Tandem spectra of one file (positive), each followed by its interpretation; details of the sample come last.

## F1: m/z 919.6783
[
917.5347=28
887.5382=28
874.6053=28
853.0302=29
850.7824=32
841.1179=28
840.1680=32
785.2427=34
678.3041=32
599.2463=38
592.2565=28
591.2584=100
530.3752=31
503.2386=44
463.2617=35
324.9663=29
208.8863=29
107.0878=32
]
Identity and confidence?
Best ion formula, uncertain: C48H96NaO14+. This ion alone may not settle the call. It comes off at 7.4 min.

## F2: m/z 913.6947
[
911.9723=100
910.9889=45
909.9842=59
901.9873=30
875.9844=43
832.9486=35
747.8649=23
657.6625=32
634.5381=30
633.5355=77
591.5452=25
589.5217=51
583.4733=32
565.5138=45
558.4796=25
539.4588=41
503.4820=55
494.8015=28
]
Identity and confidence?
Best ion formula, uncertain: C48H98NO14+. The selected precursor is its M+1 isotope peak. It comes off at 11.9 min.

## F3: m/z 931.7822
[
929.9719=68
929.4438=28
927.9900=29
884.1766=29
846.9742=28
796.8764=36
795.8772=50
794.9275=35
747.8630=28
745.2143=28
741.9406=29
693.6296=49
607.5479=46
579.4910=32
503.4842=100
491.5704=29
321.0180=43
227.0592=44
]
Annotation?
Best ion formula, uncertain: C59H104NaO6+. This ion alone may not settle the call. It comes off at 10.8 min.

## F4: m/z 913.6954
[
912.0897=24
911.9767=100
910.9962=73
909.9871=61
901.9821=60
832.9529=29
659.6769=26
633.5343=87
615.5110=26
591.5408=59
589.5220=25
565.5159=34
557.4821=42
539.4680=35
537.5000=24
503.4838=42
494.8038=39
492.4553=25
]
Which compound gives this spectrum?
Best ion formula, uncertain: C48H98NO14+. The selected precursor is its M+1 isotope peak. It comes off at 11.9 min.

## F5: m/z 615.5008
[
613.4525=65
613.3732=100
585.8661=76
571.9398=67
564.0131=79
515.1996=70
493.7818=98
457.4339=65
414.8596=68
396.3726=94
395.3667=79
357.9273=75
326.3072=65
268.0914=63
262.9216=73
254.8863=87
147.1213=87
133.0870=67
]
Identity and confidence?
Best ion formula, uncertain: C37H68NaO5+. This ion alone may not settle the call. It comes off at 7.6 min.

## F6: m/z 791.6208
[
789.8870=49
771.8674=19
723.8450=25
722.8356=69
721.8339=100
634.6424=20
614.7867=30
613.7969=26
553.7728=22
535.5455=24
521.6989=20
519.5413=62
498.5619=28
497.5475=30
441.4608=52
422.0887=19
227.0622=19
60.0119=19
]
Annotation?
Best ion formula, uncertain: C50H80N4NaO2+. This ion alone may not settle the call. Some main peaks are unassigned, so the spectrum may be mixed. It comes off at 11.2 min.

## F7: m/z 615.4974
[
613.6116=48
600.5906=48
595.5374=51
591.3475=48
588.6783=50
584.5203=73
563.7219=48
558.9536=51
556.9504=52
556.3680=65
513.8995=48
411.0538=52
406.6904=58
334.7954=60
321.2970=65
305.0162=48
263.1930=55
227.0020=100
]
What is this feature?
Best ion formula, uncertain: C37H68NaO5+. This ion alone may not settle the call. It comes off at 8.6 min.

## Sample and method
Organism: Cyanobacteria
Instrument: maXis
Preparation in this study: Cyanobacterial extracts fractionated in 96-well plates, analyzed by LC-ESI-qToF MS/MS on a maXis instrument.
Method: LC-ESI-qToF MS/MS, maXis
Data set: Cyanobacteria
Repository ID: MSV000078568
